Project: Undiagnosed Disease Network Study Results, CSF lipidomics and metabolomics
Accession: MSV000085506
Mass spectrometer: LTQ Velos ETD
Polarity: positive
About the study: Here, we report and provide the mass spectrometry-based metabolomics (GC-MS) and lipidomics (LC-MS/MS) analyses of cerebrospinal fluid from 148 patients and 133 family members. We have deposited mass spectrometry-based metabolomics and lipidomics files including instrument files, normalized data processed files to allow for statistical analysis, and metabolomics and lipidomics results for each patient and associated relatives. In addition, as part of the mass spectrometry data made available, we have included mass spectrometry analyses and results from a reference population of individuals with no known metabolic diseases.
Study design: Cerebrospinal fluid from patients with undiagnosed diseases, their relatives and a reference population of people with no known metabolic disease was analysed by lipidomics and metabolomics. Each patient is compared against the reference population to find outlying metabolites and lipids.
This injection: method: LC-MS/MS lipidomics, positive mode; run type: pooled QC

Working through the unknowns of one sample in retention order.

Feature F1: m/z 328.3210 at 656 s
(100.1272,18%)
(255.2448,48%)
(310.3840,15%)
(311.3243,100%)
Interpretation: Ion formula C20H42NO2+; adduct and structure open. Some main peaks are unassigned, so the spectrum may be mixed.

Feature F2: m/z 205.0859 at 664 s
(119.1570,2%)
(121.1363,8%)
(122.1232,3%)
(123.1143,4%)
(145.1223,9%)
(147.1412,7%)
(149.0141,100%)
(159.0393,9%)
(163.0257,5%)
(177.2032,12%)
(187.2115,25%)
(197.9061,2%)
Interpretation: Tentative composition C12H13O3+. A better scan would help confirm this. Some main peaks are unassigned, so the spectrum may be mixed.

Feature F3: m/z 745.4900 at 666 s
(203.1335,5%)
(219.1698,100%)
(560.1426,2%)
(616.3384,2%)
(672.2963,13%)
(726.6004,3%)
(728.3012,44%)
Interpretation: Tentative composition C44H65N4O6+. Another ion of the same compound would help confirm this.

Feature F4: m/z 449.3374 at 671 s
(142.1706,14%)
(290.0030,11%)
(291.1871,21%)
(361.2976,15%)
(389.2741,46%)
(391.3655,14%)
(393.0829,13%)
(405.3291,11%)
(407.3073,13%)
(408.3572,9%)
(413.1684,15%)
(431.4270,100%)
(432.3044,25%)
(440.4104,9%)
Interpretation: Tentative composition C26H45N2O4+. A better scan would help confirm this.

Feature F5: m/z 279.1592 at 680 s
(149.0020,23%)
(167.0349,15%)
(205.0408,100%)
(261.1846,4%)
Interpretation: Ion formula C16H23O4+; adduct and structure open. A better scan would help confirm this. Some main peaks are unassigned, so the spectrum may be mixed.

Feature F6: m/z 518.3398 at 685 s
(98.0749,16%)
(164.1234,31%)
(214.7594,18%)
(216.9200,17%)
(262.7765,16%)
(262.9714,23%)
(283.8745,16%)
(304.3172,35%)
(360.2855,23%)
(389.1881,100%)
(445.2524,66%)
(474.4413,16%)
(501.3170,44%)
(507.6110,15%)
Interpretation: Tentative composition C30H49NO4P+. Another ion of the same compound would help confirm this.

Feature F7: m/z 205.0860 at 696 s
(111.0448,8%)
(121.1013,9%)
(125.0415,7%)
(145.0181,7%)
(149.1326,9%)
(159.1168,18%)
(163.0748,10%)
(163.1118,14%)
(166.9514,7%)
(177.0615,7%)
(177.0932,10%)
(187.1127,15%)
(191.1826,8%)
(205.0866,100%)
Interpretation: Losses from the precursor: C2H2O to 163.0748. Tentative composition C12H13O3+. A better scan would help confirm this.

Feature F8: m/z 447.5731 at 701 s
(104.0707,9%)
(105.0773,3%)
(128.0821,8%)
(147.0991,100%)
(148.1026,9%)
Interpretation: Small ions: 128.0821 C5H10N3O+, 104.0707 C4H10NO2+. No formula scored well. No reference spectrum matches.

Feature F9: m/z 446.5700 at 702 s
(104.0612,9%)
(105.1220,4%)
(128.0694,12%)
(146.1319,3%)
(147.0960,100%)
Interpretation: Reads as siloxane background ion. A better scan would help confirm this.

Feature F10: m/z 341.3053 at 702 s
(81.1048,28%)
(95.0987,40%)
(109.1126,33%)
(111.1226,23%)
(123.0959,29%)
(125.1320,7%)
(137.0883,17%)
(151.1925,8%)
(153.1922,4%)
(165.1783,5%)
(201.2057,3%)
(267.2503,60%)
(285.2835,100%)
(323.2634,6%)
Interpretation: Tentative composition C21H41O3+.

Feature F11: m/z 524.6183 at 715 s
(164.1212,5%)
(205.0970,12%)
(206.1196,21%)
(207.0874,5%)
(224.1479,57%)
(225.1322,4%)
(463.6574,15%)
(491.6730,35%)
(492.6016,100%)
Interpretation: Reads as inorganic or metal-containing ion. A better scan would help confirm this.

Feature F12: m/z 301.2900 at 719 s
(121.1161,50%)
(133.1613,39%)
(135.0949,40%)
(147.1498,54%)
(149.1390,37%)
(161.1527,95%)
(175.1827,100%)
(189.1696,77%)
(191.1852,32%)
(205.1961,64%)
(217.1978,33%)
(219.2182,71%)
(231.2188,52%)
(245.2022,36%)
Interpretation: Ion formula C22H37+; adduct and structure open. A better scan would help confirm this.

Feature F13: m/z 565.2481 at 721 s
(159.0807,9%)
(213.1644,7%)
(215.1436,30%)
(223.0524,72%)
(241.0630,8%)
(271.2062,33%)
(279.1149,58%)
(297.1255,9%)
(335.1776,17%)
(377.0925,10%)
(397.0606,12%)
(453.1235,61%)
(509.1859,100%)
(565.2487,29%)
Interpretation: Losses from the precursor: C4H8 to 509.1859. Fragment formulas: 509.1859 C25H35O7P2+, 453.1235 C21H27O7P2+, 279.1149 C15H20O3P+, 271.2062 C19H27O+, 223.0524 C11H12O3P+, 215.1436 C15H19O+. Tentative composition C29H43O7P2+.

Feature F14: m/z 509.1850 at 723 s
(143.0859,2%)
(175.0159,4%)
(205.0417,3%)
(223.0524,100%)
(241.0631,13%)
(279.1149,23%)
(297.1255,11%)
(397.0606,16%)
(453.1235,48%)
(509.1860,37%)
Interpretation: Reads as metal adduct ion.

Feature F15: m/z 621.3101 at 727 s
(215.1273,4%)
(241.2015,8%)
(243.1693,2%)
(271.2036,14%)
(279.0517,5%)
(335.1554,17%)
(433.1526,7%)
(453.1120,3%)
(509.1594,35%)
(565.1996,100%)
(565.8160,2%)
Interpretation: Ion formula C33H51O7P2+; adduct and structure open. A better scan would help confirm this. Some main peaks are unassigned, so the spectrum may be mixed.

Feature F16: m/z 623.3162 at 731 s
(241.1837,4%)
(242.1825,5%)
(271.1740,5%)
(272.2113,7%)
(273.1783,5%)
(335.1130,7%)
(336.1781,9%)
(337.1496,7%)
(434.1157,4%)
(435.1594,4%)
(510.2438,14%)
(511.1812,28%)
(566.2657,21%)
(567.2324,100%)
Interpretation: Tentative composition C33H51O7P2+. What was isolated is the M+2 isotope of that ion.

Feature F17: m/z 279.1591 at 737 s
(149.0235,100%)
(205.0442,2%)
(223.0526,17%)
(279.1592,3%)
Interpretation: Tentatively Dibutyl phthalate, CCCCOC(=O)c1ccccc1C(=O)OCCCC or a related isomer (C16H22O4, [M+H]+). Likely class: Benzene and substituted derivatives.
Possible structures for C16H22O4 [M+H]+ (probability): Dibutyl phthalate, CCCCOC(=O)c1ccccc1C(=O)OCCCC: 51%; Diisobutyl phthalate, CC(C)COC(=O)c1ccccc1C(=O)OCC(C)C: 9%; Octyl hydrogen phthalate, CCCCCCCCOC(=O)c1ccccc1C(=O)O: 4%; other: 36%

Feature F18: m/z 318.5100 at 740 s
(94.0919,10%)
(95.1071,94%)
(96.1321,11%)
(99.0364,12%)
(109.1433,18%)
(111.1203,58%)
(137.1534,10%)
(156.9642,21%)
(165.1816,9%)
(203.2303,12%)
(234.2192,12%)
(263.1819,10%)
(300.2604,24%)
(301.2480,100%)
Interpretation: No formula scored well. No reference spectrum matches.

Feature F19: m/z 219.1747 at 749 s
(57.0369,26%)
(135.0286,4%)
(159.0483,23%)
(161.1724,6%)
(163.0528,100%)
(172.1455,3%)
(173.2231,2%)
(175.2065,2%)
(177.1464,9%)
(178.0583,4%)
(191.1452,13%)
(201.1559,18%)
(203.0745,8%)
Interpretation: Tentative composition C15H23O+. A better scan would help confirm this. Some main peaks are unassigned, so the spectrum may be mixed.

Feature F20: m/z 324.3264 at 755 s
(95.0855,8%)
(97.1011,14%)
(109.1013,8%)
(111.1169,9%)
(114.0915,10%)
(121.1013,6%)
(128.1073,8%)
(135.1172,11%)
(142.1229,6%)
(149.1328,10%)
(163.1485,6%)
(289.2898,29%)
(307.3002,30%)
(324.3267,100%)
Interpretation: Losses from the precursor: NH3 to 307.3002, H2O + NH3 to 289.2898. Main product ions: 307.3002 C21H39O+, 289.2898 C21H37+, 149.1328 C11H17+, 135.1172 C10H15+, 114.0915 C6H12NO+, 97.1011 C7H13+. C21H42NO+; most likely C21H41NO as [M+H]+. No structure assigned. Likely class: Fatty Acyls.

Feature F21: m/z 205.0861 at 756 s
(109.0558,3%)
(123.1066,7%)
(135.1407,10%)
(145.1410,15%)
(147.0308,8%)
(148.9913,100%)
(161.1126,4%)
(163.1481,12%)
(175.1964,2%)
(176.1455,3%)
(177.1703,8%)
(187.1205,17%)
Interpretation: Tentative composition C12H13O3+. A better scan would help confirm this. Some main peaks are unassigned, so the spectrum may be mixed.

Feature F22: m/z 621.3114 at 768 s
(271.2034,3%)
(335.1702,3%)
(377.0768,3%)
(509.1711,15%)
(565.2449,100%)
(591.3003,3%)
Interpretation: Ion formula C33H51O7P2+; adduct and structure open. A better scan would help confirm this.

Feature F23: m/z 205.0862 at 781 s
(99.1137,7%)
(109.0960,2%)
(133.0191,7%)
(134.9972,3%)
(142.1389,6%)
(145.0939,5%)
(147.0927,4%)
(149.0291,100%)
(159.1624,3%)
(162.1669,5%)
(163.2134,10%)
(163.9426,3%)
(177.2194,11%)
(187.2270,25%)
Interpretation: Ion formula C12H13O3+; adduct and structure open. A better scan would help confirm this. Some main peaks are unassigned, so the spectrum may be mixed.

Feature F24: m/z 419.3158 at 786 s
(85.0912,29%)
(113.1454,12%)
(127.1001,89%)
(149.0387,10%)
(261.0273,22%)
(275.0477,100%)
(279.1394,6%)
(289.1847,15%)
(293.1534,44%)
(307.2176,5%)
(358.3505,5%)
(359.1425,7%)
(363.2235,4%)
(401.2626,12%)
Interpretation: Ion formula C26H43O4+; adduct and structure open. A better scan would help confirm this. Some main peaks are unassigned, so the spectrum may be mixed.

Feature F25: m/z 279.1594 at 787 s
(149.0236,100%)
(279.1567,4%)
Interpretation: Tentatively Dibutyl phthalate, CCCCOC(=O)c1ccccc1C(=O)OCCCC or a related isomer (C16H22O4, [M+H]+). Likely class: Benzene and substituted derivatives.
Possible structures for C16H22O4 [M+H]+ (probability): Dibutyl phthalate, CCCCOC(=O)c1ccccc1C(=O)OCCCC: 52%; Octyl hydrogen phthalate, CCCCCCCCOC(=O)c1ccccc1C(=O)O: 5%; Diisobutyl phthalate, CC(C)COC(=O)c1ccccc1C(=O)OCC(C)C: 4%; other: 39%

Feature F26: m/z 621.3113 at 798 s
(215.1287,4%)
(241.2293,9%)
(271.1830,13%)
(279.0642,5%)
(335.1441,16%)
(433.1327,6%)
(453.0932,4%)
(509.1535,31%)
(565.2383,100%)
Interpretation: Ion formula C33H51O7P2+; adduct and structure open. A better scan would help confirm this. Some main peaks are unassigned, so the spectrum may be mixed.

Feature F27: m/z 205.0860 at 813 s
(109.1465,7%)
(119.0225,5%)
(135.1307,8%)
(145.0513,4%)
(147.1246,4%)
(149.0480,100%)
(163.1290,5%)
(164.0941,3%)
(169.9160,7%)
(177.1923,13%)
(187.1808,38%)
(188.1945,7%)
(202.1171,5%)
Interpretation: Reads as siloxane background ion. A better scan would help confirm this.

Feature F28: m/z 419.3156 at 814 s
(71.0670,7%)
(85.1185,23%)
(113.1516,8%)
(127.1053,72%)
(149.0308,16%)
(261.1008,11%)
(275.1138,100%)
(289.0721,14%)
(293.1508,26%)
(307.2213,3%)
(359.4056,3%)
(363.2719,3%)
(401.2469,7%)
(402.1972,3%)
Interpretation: Ion formula C26H43O4+; adduct and structure open. A better scan would help confirm this. Some main peaks are unassigned, so the spectrum may be mixed.

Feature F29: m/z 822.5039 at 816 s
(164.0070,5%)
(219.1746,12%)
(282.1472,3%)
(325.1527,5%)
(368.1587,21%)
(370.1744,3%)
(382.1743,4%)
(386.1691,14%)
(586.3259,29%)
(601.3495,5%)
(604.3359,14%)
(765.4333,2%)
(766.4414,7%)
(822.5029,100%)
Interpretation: Losses from the precursor: C4H8 to 766.4414. Main product ions: 604.3359 C33H47N3NaO6+, 386.1691 C18H25N3NaO5+, 368.1587 C18H23N3NaO4+. C48H69N3NaO7+; most likely C48H69N3O7 as [M+Na]+. No structure assigned.
Possible structures for C48H69N3O7 [M+Na]+ (probability): CC(C)(C)c1cc(Cn2c(=O)n(Cc3cc(C(C)(C)C)c(O)c(C(C)(C)C)c3)c(=O)n(Cc3cc(C(C)(C)C)c(O)c(C(C)(C)CO)c3)c2=O)cc(C(C)(C)C)c1O (in silico): 7%; CC(C)(C)c1cc(Cn2c(=O)n(Cc3cc(C(C)(C)C)c(O)c(C(C)(C)C)c3)c(=O)n(C(O)c3cc(C(C)(C)C)c(O)c(C(C)(C)C)c3)c2=O)cc(C(C)(C)C)c1O (in silico): 4%; CC(C)(C)c1cc(Cn2c(=O)n(Cc3cc(C(C)(C)C)c(O)c(C(C)(C)C)c3)c(=O)n(Cc3cc(C(C)(C)C)c(O)c(C(C)(C)C)c3O)c2=O)cc(C(C)(C)C)c1O (in silico): 4%; other: 85%
